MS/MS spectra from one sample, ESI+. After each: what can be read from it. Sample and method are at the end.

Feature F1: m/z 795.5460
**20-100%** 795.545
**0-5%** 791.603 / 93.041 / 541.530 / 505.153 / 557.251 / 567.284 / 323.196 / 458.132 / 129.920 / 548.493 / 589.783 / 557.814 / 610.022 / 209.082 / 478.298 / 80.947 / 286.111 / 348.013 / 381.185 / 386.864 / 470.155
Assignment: Ion formula probably C39H80NaO14+. Another ion of the same compound would help confirm this. Eluted at 342 s.

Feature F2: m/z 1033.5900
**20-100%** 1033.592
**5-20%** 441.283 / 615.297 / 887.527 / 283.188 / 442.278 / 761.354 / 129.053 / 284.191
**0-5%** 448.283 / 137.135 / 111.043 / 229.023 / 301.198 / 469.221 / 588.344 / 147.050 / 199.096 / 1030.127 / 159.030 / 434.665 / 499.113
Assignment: C50H90NaO20+; most likely C50H90O20 as [M+Na]+. No structure assigned. Likely class: Organooxygen compounds. Another ion of the same compound would help confirm this. Eluted at 344 s.
Annotated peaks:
m/z 129.053 C4H10NaO3+
m/z 159.030 C6H7O5+
m/z 199.096 C10H15O4+
m/z 301.198 C14H30NaO5+
m/z 761.354 C34H58NaO17+
m/z 1033.592 C50H90NaO20+ precursor

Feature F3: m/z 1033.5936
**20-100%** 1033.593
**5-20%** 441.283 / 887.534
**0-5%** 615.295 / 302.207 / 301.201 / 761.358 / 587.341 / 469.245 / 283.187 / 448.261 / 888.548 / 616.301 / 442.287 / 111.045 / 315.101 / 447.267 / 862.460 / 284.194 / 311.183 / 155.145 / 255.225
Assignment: C50H90NaO20+; most likely C50H90O20 as [M+Na]+. No structure assigned. Likely class: Organooxygen compounds. Another ion of the same compound would help confirm this. Eluted at 346 s.
Annotated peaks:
m/z 111.045 C6H7O2+
m/z 283.187 C14H28NaO4+
m/z 301.201 C16H29O5+
m/z 311.183 C15H28NaO5+
m/z 469.245 C24H37O9+
m/z 615.295 C28H48NaO13+
m/z 761.358 C34H58NaO17+
m/z 887.534 C44H80NaO16+
m/z 1033.593 C50H90NaO20+ precursor

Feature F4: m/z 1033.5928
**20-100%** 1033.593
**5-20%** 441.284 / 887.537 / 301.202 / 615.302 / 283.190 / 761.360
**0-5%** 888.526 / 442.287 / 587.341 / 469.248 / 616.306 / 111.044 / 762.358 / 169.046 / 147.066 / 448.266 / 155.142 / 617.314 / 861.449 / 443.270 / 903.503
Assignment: C50H90NaO20+; most likely C50H90O20 as [M+Na]+. No structure assigned. Another ion of the same compound would help confirm this. Eluted at 347 s.
Annotated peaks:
m/z 111.044 C6H7O2+
m/z 147.066 C6H11O4+
m/z 155.142 C10H19O+
m/z 169.046 C6H10NaO4+
m/z 283.190 C16H27O4+
m/z 301.202 C16H29O5+
m/z 761.360 C34H58NaO17+
m/z 762.358 C34H59NaO17+•
m/z 861.449 C40H70NaO18+
m/z 1033.593 C50H90NaO20+ precursor

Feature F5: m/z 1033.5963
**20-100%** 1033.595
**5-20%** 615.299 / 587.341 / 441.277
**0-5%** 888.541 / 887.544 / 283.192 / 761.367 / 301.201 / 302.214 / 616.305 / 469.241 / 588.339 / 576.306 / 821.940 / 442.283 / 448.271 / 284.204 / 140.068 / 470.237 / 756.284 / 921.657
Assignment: C50H90NaO20+; most likely C50H90O20 as [M+Na]+. No structure assigned. Likely class: Organooxygen compounds. Another ion of the same compound would help confirm this. Eluted at 347 s.
Annotated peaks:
m/z 283.192 C16H27O4+
m/z 301.201 C16H29O5+
m/z 1033.595 C50H90NaO20+ precursor

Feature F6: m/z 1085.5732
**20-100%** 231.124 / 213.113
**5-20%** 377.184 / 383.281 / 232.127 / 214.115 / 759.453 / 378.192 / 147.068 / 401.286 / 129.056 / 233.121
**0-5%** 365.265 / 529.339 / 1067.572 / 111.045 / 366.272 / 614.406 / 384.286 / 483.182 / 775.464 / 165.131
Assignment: C51H89O24+; most likely C51H88O24 as [M+H]+. No structure assigned. Eluted at 349 s.
Annotated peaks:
m/z 111.045 C6H7O2+
m/z 129.056 C6H9O3+
m/z 213.113 C11H17O4+
m/z 231.124 C11H19O5+
m/z 383.281 C22H39O5+
m/z 401.286 C29H37O+
m/z 759.453 C39H67O14+
m/z 1067.572 C51H87O23+ loss of H2O

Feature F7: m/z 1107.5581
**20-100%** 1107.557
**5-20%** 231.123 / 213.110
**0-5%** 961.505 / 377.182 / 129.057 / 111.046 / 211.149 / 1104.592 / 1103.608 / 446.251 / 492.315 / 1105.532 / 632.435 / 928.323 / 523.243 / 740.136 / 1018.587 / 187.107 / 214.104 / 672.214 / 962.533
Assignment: The ion is C51H88NaO24+. Another ion of the same compound would help confirm this. Eluted at 350 s.

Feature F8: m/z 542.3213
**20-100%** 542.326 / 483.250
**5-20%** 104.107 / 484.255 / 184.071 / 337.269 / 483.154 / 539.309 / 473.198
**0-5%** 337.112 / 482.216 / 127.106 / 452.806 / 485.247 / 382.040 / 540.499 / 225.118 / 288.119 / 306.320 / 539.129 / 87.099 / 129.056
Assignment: A weak lead: LPC 18:2, C26H50NO7P, [M+Na]+. Eluted at 351 s.
Annotated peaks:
m/z 104.107 C5H14NO+
m/z 337.269 C19H38NaO3+
m/z 483.250 C23H41NaO7P+ loss of C3H9N
m/z 542.326 C26H50NNaO7P+ precursor

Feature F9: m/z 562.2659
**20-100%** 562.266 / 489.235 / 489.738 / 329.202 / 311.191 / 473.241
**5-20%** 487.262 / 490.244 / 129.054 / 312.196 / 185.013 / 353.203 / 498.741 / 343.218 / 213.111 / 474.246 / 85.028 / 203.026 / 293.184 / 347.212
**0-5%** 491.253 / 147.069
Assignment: Small ions: 85.028 C4H5O2+. No confident formula. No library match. Eluted at 352 s.

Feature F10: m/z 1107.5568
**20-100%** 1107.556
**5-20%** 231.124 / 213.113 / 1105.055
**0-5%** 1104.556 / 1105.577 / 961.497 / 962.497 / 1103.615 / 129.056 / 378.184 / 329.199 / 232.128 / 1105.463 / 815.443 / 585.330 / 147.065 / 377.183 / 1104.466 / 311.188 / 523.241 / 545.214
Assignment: C51H88NaO24+; most likely C51H88O24 as [M+Na]+. No structure assigned. Another ion of the same compound would help confirm this. Eluted at 352 s.
Annotated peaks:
m/z 147.065 C6H11O4+
m/z 213.113 C11H17O4+
m/z 231.124 C11H19O5+
m/z 377.183 C17H29O9+
m/z 961.497 C45H78NaO20+
m/z 1107.556 C51H88NaO24+ precursor

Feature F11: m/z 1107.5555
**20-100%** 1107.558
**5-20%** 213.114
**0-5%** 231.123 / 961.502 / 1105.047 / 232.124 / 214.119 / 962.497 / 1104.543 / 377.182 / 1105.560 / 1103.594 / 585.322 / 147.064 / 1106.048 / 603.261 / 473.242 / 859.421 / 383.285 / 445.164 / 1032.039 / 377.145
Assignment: The ion is C51H88NaO24+. Another ion of the same compound would help confirm this. Eluted at 353 s.

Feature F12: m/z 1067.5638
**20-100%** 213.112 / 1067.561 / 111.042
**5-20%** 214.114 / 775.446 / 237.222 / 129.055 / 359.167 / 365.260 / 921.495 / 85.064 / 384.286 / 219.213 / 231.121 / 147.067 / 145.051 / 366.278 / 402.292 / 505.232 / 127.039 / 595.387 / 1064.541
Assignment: Tentatively CC(CCC1(O)OC2CC3C4CCC5CC(OC6OC(CO)C(OC7OC(C)C(O)C(O)C7O)C(O)C6OC6OC(CO)C(O)C(O)C6O)CCC5(C)C4CCC3(C)C2C1C)COC1OC(CO)C(O)C(O)C1O or a related isomer (C51H86O23, [M+H]+). Likely class: Steroids and steroid derivatives. Eluted at 353 s.
Chance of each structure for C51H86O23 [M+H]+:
CC(CCC1(O)OC2CC3C4CCC5CC(OC6OC(CO)C(OC7OC(C)C(O)C(O)C7O)C(O)C6OC6OC(CO)C(O)C(O)C6O)CCC5(C)C4CCC3(C)C2C1C)COC1OC(CO)C(O)C(O)C1O: 0.14
CC(CCC1(O)OC2CC3C4CCC5CC(OC6OC(CO)C(OC7OC(CO)C(O)C(O)C7OC7OC(C)C(O)C(O)C7O)C(O)C6O)CCC5(C)C4CCC3(C)C2C1C)COC1OC(CO)C(O)C(O)C1O: 0.07
Melongoside P, CC(CCC1(O)OC2CC3C4CCC5CC(OC6OC(CO)C(O)C(OC7OC(C)C(O)C(O)C7O)C6OC6OC(CO)C(O)C(O)C6O)CCC5(C)C4CCC3(C)C2C1C)COC1OC(CO)C(O)C(O)C1O: 0.07
CC(CCC1(O)OC2CC3C4CCC5CC(OC6OC(CO)C(OC7OC(O)C(O)C(O)C7CO)C(O)C6OC6OC(C)C(O)C(O)C6O)CCC5(C)C4CCC3(C)C2C1C)COC1OC(CO)C(O)C(O)C1O: 0.06
CC(CCC1(O)OC2CC3C4CCC5CC(OC6OC(CO)C(OC7OC(CO)C(O)C(O)C7O)C(O)C6OC6OC(C)C(O)C(O)C6O)CCC5(C)C4CCC3(C)C2C1C)COC1OC(CO)C(O)C(O)C1O: 0.06
not listed: 0.60
Annotated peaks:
m/z 85.064 C5H9O+
m/z 127.039 C6H7O3+
m/z 129.055 C6H9O3+
m/z 145.051 C6H9O4+
m/z 213.112 C11H17O4+
m/z 231.121 C11H19O5+
m/z 237.222 C16H29O+
m/z 359.167 C24H23O3+
m/z 505.232 C23H37O12+
m/z 595.387 C33H55O9+
m/z 775.446 C39H67O15+
m/z 921.495 C41H77O22+
m/z 1067.561 C51H87O23+ precursor

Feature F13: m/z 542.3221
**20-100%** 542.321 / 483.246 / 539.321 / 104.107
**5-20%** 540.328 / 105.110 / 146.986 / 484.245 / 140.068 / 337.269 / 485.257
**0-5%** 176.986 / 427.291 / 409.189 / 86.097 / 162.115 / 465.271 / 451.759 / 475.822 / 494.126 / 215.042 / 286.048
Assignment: A weak lead: LPC 18:2, C26H50NO7P, [M+Na]+. Eluted at 354 s.
Annotated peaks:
m/z 86.097 C5H12N+
m/z 104.107 C5H14NO+
m/z 140.068 C5H11NNaO2+
m/z 337.269 C19H38NaO3+
m/z 465.271 C24H43NaO5P+ loss of C2H7NO2
m/z 483.246 C23H41NaO7P+ loss of C3H9N
m/z 484.245 C22H40NNaO7P+ loss of C4H10
m/z 542.321 C26H50NNaO7P+ precursor

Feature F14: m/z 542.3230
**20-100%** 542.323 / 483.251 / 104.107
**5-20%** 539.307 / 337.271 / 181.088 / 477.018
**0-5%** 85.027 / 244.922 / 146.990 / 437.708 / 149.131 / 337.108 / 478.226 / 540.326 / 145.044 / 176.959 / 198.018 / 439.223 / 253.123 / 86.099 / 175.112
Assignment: Likely the lipid LPC 18:2 (C26H50NO7P, [M+Na]+). Another ion of the same compound would help confirm this. Eluted at 355 s.
Annotated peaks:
m/z 85.027 C2H6NaO2+
m/z 104.107 C5H14NO+
m/z 175.112 C12H15O+
m/z 176.959 C4H2O6P+
m/z 253.123 C17H17O2+
m/z 439.223 C21H37NaO6P+
m/z 483.251 C23H41NaO7P+ loss of C3H9N
m/z 542.323 C26H50NNaO7P+ precursor

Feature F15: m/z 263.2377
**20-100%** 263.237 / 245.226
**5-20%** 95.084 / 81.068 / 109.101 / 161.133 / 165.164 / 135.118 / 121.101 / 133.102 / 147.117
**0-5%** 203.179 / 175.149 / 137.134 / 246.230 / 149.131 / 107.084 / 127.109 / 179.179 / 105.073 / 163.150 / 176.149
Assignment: C18H31O+; most likely C18H32O2 as [M+H-H2O]+. No structure assigned. Eluted at 358 s.
Annotated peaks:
m/z 107.084 C8H11+
m/z 109.101 C8H13+
m/z 121.101 C9H13+
m/z 133.102 C10H13+
m/z 147.117 C11H15+
m/z 149.131 C11H17+
m/z 161.133 C12H17+
m/z 165.164 C12H21+ loss of C6H10O
m/z 175.149 C13H19+ loss of C5H12O
m/z 179.179 C13H23+ loss of C5H8O
m/z 203.179 C15H23+ loss of C3H8O
m/z 245.226 C18H29+ loss of H2O
m/z 263.237 C18H31O+ precursor

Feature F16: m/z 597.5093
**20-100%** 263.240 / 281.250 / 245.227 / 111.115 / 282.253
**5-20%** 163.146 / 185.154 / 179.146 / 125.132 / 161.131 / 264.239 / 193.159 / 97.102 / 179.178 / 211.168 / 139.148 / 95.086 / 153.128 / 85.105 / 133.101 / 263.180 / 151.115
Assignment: The ion is C36H69O6+. Eluted at 359 s.

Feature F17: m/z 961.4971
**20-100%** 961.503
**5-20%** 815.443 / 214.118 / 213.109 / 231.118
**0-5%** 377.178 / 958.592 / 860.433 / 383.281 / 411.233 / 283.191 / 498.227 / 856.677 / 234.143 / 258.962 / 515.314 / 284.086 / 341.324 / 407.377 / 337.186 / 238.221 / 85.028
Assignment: C45H78NaO20+; most likely C45H78O20 as [M+Na]+. No structure assigned. Another ion of the same compound would help confirm this. Eluted at 362 s.
Annotated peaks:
m/z 85.028 C4H5O2+
m/z 213.109 C9H18NaO4+
m/z 231.118 C18H15+
m/z 283.191 C16H27O4+
m/z 337.186 C15H29O8+
m/z 383.281 C22H39O5+
m/z 860.433 C40H69NaO18+•
m/z 961.503 C45H78NaO20+ precursor

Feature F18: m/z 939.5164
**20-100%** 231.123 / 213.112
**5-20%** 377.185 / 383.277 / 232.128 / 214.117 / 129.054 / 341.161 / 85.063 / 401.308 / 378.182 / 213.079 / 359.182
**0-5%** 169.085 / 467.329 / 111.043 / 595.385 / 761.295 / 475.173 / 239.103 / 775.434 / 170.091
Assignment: C45H79O20+; most likely C45H78O20 as [M+H]+. No structure assigned. Eluted at 362 s.
Chance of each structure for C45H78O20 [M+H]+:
Scammonin ii, CCCCCC1CCCCCCCCCC(=O)OC2C(OC3OC(C)C(O)C(O)C3O)C(C)OC(OC3C(OC(CO)C(O)C3O)OC3C(O1)OC(C)C(O)C3O)C2OC(=O)C(C)CC: 0.30
CCCCCC1CCCCCCCCCC(=O)OC2C(OC(C)C(O)C2OC(=O)C(C)C(C)O)OC2C(O)C(C)OC(OC3C(O1)OC(C)C(O)C3O)C2OC1OC(C)C(O)C(O)C1O: 0.29
CCCCCC1CCCCCCCCCC(=O)OC2C(O)C(CO)OC(OC3C(O1)OC(C)C(O)C3O)C2OC1OC(C)C(OC2OC(C)C(O)C(O)C2O)C(O)C1OC(=O)C(C)CC: 0.04
CCCCCC1CCCCCCCCCC(=O)OC2C(OC3OC(C)C(O)C(O)C3O)C(C)OC(OC3OC(CO)C(O)C(O)C3OC3C(O1)OC(C)C(O)C3O)C2OC(=O)C(C)CC: 0.03
not listed: 0.34
Annotated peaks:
m/z 111.043 C6H7O2+
m/z 129.054 C6H9O3+
m/z 169.085 C9H13O3+
m/z 213.112 C11H17O4+
m/z 231.123 C11H19O5+
m/z 341.161 C17H25O7+
m/z 359.182 C21H27O5+
m/z 383.277 C22H39O5+
m/z 401.308 C26H41O3+
m/z 467.329 C34H43O+
m/z 595.385 C33H55O9+

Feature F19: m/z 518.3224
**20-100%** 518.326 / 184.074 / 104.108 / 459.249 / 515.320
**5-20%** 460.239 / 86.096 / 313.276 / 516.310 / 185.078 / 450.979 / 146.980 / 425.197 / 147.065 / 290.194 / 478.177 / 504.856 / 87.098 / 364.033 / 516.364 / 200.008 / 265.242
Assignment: Ion formula probably C24H50NNaO7P+. Likely class: Glycerophospholipids. Eluted at 366 s.
Annotated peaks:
m/z 86.096 C5H12N+
m/z 104.108 C5H14NO+
m/z 147.065 C6H11O4+
m/z 459.249 C21H41NaO7P+ loss of C3H9N
m/z 518.326 C24H50NNaO7P+ precursor

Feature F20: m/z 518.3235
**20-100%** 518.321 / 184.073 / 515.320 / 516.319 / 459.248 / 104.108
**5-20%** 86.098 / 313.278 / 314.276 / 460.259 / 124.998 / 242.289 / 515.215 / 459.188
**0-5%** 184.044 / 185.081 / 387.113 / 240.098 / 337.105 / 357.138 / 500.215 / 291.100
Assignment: Ion formula probably C24H50NNaO7P+. Eluted at 367 s.

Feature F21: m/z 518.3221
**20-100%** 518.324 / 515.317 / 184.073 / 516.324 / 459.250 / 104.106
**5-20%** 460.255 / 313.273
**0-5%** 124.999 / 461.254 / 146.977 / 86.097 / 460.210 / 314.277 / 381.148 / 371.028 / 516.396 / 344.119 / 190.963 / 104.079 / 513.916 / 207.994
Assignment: A weak lead: LPC 16:0, C24H50NO7P, [M+Na]+. Eluted at 368 s.
Annotated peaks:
m/z 86.097 C5H12N+
m/z 104.106 C5H14NO+
m/z 313.273 C19H37O3+
m/z 459.250 C21H41NaO7P+ loss of C3H9N
m/z 518.324 C24H50NNaO7P+ precursor

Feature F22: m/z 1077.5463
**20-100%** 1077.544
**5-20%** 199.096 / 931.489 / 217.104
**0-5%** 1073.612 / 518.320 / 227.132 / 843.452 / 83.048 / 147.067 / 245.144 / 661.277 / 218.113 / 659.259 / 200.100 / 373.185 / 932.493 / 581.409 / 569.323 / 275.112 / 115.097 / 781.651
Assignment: Precursor loses C6H10O4 to 931.489. No confident formula. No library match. Eluted at 369 s.

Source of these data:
Species: Homo sapiens
Mass spectrometer: impact
Preparation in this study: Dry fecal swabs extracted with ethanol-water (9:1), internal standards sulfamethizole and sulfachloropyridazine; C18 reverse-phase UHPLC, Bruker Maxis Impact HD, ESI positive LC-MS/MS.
Extract: ethanol-water (9:1)
Clinical group: healthy
Material: feces
Time: day 12
Method: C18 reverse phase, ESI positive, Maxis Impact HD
Dataset: Malawi Legume Study
Keywords: Stool, metabolomics
MassIVE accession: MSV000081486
